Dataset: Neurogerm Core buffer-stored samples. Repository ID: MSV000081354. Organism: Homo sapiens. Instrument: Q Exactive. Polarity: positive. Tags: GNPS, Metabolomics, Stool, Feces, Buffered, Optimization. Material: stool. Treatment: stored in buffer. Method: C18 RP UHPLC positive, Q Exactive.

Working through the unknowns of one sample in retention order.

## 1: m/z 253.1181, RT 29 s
60.056 6.2
60.081 15.0 [C3H10N+]
70.065 5.5 [C4H8N+]
72.081 7.0 [C4H10N+]
84.081 6.0 [C5H10N+]
112.087 8.2
119.049 3.4
120.081 47.6 [C8H10N+]
123.044 6.8 [C7H7O2+]
136.076 57.6 [C8H10NO+]
147.044 5.6 [C9H7O2+]
149.060 15.0 [C9H9O2+]
153.055 16.5 [C8H9O3+]
165.055 50.8 [C9H9O3+ (C3H8N2O lost)]
182.081 100.0 [C9H12NO3+ (C3H5NO lost)]
183.085 4.7
195.065 15.6 [C10H11O4+ (C2H6N2 lost)]
207.113 10.6 [C11H15N2O2+ (CH2O2 lost)]
236.067 3.0
236.128 5.8
253.119 22.6 [C12H17N2O4+ precursor]
Annotation: [M+H]+ of C12H16N2O4; a weak lead is CC(N)C(=O)NC(Cc1ccc(O)cc1)C(=O)O or something close to it. Likely class: Carboxylic acids and derivatives. (p = 0.51).
Chance of each structure for C12H16N2O4 [M+H]+: CC(N)C(=O)NC(Cc1ccc(O)cc1)C(=O)O: 0.41; CNCC(=O)NC(Cc1ccc(O)cc1)C(=O)O: 0.06; H-Beta-Ala-Tyr-OH, NCCC(=O)NC(Cc1ccc(O)cc1)C(=O)O: 0.05; other: 0.48

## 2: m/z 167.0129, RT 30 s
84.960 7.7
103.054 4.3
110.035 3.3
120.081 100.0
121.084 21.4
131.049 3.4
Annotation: Reads as calcium adduct ion (CaC5H7N2O2+). A better scan would help confirm this. (p = 0.84)

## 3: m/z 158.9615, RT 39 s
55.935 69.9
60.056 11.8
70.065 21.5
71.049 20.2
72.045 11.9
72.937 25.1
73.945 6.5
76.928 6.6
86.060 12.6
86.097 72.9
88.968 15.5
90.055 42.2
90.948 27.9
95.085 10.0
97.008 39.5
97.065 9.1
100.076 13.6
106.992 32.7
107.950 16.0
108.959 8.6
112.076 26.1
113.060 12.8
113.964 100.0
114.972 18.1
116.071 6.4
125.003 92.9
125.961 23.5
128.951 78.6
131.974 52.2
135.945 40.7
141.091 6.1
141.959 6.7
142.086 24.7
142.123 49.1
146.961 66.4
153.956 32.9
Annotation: Reads as inorganic or metal-containing ion. (p = 0.80)

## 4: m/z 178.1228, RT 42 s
58.066 18.6 [C3H8N+ dimethyliminium]
59.074 1.6
91.054 12.4 [C7H7+ (C4H9NO lost)]
95.060 6.7
117.055 1.7
118.086 38.2
119.049 46.9 [C8H7O+ (*CC(=O)c1ccccc1)]
119.090 5.3
120.052 2.0
123.092 1.7
155.975 1.7
172.952 2.9
178.123 100.0 [C11H16NO+ precursor]
Annotation: Likely trimethyl(phenacyl)azanium, C[N+](C)(C)CC(=O)c1ccccc1 (C11H16NO, [M]+). (p = 0.73).
Chance of each structure for C11H16NO [M]+: trimethyl(phenacyl)azanium, C[N+](C)(C)CC(=O)c1ccccc1: 0.73; other: 0.27

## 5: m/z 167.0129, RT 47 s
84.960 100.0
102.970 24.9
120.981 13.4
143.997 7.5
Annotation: Reads as inorganic or metal-containing ion. (p = 0.80)

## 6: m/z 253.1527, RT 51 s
57.070 5.6 [C4H9+]
60.045 15.6 [C2H6NO+]
60.056 2.6
70.065 3.8 [C4H8N+]
71.086 4.3 [C5H11+]
72.081 4.7 [C4H10N+]
81.070 17.4 [C6H9+]
84.081 14.7 [C5H10N+]
84.960 4.7
86.096 13.7 [C5H12N+]
87.044 3.4 [C4H7O2+]
89.060 3.1
103.039 4.0 [C4H7O3+]
104.053 2.4
109.065 3.3 [C7H9O+]
120.081 16.3 [C8H10N+]
125.024 2.5 [C6H5O3+]
129.102 4.9 [C6H13N2O+]
130.109 5.4
133.086 2.8
140.068 5.2 [C5H11NNaO2+]
152.057 41.9
154.084 11.0 [C6H13NNaO2+ (C5H9NO lost)]
162.091 4.2 [C10H12NO+ (CH10NNaO2 lost)]
166.087 20.3 [C9H12NO2+ (C2H10NNaO lost)]
172.947 5.5
181.017 2.9
192.088 8.5
199.027 3.4
207.113 2.6
207.149 3.0
209.128 3.2
229.929 3.1
237.741 3.0
243.017 4.0
253.153 100.0 [C11H22N2NaO3+ precursor]
Annotation: Best ion formula, uncertain: C11H22N2NaO3+. The call may need more than this one scan. (p = 0.59)

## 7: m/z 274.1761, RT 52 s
54.049 3.9
60.056 31.2
70.065 9.7 [C4H8N+]
72.081 11.4 [C4H10N+]
84.081 30.6 [C5H10N+]
84.960 10.0
86.097 71.8 [C5H12N+]
90.055 42.4 [C3H8NO2+]
91.058 10.4
93.071 4.8 [C7H9+]
102.867 4.7
114.091 30.2 [C6H12NO+]
115.087 100.0 [C5H11N2O+]
116.071 24.9 [C5H10NO2+]
121.101 5.8 [C9H13+]
129.102 7.3 [C6H13N2O+]
130.086 11.0 [C6H12NO2+]
132.102 59.9 [C6H14NO2+]
143.082 66.3 [C6H11N2O2+]
157.134 6.0 [C8H17N2O+]
179.119 6.0 [C10H15N2O+ (C2H9NO3 lost)]
203.140 8.6 [C9H19N2O3+ (C3H5NO lost)]
204.933 8.4
219.058 4.9
229.096 8.8
230.100 6.7
232.928 50.1
233.151 6.6 [C10H21N2O4+ (C2H3N lost)]
245.804 5.1
250.938 11.7
Annotation: Likely formula C12H23N3O4 ([M+H]+, ion C12H24N3O4+). Likely class: Carboxylic acids and derivatives. (p = 0.76).
Chance of each structure for C12H23N3O4 [M+H]+: Ala-Ala-Leu, CC(C)CC(NC(=O)C(C)NC(=O)C(C)N)C(=O)O: 0.39; Ala-Ala-Ile, CCC(C)C(NC(=O)C(C)NC(=O)C(C)N)C(=O)O: 0.11; other: 0.50

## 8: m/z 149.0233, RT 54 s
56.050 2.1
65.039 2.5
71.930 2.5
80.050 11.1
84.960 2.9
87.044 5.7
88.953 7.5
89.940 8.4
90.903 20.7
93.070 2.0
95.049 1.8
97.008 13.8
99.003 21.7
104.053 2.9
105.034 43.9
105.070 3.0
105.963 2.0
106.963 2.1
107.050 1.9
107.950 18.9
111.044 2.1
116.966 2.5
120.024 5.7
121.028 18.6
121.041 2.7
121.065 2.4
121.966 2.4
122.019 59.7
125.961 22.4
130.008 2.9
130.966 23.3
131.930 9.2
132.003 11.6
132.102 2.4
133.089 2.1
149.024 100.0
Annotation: Composition C8H5O3+; not identified further. May be an in-source fragment.

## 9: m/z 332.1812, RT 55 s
60.056 4.7
72.081 29.6 [C4H10N+]
84.081 5.3 [C5H10N+]
86.097 49.8 [C5H12N+]
88.039 3.6
118.086 7.1 [C5H12NO2+]
127.087 10.7 [C6H11N2O+]
132.102 21.3 [C6H14NO2+]
142.086 10.9 [C7H12NO2+]
149.060 17.0 [C9H9O2+]
155.081 10.3 [C7H11N2O2+]
169.097 8.1 [C8H13N2O2+]
170.081 3.1
173.092 6.0 [C7H13N2O3+]
183.077 4.5 [C8H11N2O3+]
187.108 100.0 [C8H15N2O3+]
188.111 4.7
199.181 7.5 [C11H23N2O+]
215.103 19.6 [C9H15N2O4+]
Annotation: [M+H]+ of C14H25N3O6; a weak lead is Asp-Val-Val, CC(C)C(NC(=O)C(NC(=O)C(N)CC(=O)O)C(C)C)C(=O)O or something close to it. Likely class: Polypeptides. (p = 0.62).
Chance of each structure for C14H25N3O6 [M+H]+: Asp-Val-Val, CC(C)C(NC(=O)C(NC(=O)C(N)CC(=O)O)C(C)C)C(=O)O: 0.62; other: 0.38

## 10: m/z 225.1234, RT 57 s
84.081 4.6 [C5H10N+]
152.057 56.7
161.107 38.0 [C10H13N2+ (CH2O2 + H2O lost)]
162.111 3.5
184.969 4.7
201.973 3.7
207.113 100.0 [C11H15N2O2+ (H2O lost)]
208.116 5.0
225.124 22.4 [C11H17N2O3+ precursor]
Annotation: Likely formula C11H16N2O3 ([M+H]+, ion C11H17N2O3+). (p = 0.90)

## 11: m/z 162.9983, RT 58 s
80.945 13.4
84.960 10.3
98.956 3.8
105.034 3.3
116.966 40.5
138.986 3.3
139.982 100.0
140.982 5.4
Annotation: Reads as inorganic or metal-containing ion. (p = 0.80)

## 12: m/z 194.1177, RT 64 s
58.066 14.1 [C3H8N+]
89.060 10.2
105.070 2.0 [C8H9+ (C3H7NO2 lost)]
107.049 3.4 [C7H7O+ (C4H9NO lost)]
120.056 2.5
133.086 2.0
135.044 47.2 [C8H7O2+ (C3H9N lost)]
137.082 4.0
138.066 7.7
141.970 2.1
142.978 2.5
149.060 2.0 [C9H9O2+ (C2H7N lost)]
154.123 1.7
170.973 4.2
194.118 100.0 [C11H16NO2+ precursor]
Annotation: Best ion formula, uncertain: C11H16NO2+. (p = 0.66).
Chance of each structure for C11H16NO2 [M]+: (3-carboxyphenyl)methyl-trimethylazanium, C[N+](C)(C)Cc1cccc(C(=O)O)c1: 0.41; (4-carboxyphenyl)methyl-trimethylazanium, C[N+](C)(C)Cc1ccc(C(=O)O)cc1: 0.05; other: 0.54

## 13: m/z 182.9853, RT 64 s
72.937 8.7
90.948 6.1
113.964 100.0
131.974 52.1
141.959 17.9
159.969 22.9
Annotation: Reads as inorganic or metal-containing ion. (p = 0.80)

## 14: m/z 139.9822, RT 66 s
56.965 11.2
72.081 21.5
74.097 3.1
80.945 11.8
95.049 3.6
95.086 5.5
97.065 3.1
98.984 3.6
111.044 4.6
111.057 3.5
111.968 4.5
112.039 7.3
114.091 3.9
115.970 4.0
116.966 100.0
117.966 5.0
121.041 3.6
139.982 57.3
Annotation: Reads as inorganic or metal-containing ion. A better scan would help confirm this. (p = 0.78)

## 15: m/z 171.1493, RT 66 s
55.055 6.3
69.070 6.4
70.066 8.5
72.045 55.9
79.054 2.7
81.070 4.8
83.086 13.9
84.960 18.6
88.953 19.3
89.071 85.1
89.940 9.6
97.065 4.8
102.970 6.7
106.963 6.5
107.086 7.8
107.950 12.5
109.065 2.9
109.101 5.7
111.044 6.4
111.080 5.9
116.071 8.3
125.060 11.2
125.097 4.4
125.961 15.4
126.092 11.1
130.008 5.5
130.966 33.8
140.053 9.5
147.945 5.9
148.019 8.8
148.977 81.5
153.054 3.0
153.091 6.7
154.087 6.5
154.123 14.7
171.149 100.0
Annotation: Tentatively 3-Cyclohexyl-1,1-dimethylurea, CN(C)C(=O)NC1CCCCC1 (C9H18N2O, [M+H]+).

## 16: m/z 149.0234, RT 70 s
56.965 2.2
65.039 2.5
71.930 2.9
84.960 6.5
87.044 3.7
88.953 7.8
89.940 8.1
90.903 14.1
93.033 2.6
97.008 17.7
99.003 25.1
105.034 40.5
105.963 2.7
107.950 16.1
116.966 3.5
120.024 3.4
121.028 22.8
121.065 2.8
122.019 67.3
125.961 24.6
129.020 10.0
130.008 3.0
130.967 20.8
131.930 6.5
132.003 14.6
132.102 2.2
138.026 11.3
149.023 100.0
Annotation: Best ion formula, uncertain: C8H5O3+. The call may need more than this one scan.
